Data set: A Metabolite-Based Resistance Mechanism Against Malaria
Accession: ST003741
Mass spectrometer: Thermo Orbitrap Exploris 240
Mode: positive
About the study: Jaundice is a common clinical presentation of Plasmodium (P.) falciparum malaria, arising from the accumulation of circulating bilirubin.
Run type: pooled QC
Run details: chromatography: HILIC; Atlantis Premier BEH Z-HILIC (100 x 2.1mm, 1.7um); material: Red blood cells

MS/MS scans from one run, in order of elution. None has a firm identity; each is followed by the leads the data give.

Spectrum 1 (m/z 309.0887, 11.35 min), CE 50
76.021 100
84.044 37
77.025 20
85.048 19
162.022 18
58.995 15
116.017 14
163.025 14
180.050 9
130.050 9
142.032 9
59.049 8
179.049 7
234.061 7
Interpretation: Low-mass fragments fit 130.050 C5H8NO3+, 84.044 C4H6NO+, 59.049 C3H7O+. Possible markers: 84.044 (glutamate or glutamine fragment). No formula scored well. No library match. The spectrum may be mixed.

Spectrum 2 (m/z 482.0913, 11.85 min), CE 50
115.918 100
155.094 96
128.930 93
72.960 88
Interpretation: Likely inorganic or metal-containing ion.

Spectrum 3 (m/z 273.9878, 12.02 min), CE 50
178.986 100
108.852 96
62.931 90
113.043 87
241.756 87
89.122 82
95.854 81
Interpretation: Likely inorganic or metal-containing ion.
